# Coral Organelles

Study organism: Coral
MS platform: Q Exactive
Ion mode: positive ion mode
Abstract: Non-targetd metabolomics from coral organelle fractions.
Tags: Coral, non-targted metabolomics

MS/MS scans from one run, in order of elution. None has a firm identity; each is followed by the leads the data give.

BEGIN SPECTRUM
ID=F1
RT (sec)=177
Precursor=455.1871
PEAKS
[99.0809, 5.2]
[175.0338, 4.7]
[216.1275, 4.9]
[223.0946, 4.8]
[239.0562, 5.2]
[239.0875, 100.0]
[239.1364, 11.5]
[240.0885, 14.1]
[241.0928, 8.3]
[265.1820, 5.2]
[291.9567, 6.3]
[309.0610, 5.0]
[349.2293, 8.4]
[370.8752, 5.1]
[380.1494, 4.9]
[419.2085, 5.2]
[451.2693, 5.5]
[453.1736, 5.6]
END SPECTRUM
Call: Reads as metal adduct ion. Estimated probability 0.53.

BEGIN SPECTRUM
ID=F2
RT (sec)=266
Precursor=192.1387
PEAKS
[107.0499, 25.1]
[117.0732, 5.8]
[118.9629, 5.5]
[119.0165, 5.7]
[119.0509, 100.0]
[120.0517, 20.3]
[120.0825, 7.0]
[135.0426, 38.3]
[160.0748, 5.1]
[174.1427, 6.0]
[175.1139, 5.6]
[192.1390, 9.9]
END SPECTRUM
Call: Ion formula C12H18NO+; adduct and structure open. This scan alone may not settle the call. Much of the strong signal is not assigned to this ion.

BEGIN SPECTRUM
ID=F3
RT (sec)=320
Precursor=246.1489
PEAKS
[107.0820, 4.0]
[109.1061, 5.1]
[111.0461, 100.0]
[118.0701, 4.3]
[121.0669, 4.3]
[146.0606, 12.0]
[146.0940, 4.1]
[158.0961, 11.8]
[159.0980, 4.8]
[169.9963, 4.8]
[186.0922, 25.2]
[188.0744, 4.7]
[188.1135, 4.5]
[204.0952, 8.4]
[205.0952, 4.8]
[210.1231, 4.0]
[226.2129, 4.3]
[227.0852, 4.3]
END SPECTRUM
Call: Tentative composition C15H20NO2+. Much of the strong signal is not assigned to this ion.

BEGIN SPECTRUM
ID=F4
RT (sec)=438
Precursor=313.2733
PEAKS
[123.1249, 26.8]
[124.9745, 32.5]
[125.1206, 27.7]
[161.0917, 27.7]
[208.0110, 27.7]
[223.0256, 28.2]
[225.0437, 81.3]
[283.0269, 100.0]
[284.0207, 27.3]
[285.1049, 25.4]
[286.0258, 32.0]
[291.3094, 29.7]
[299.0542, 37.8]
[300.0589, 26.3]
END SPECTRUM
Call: Reads as siloxane background ion. This scan alone may not settle the call. Estimated probability 0.93.

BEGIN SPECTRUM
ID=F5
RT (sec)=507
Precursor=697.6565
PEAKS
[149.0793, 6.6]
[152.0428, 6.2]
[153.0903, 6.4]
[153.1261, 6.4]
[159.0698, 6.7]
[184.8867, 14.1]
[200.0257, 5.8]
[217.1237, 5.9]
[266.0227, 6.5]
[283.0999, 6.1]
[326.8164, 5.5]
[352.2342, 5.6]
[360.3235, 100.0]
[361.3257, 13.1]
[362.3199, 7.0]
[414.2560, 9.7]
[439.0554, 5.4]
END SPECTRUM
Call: Tentative composition C44H86N2NaO2+. This ion alone may not settle the call. Estimated probability 0.87.
Fragment ions: 360.3235 C22H43NNaO+; 153.0903 C9H13O2+
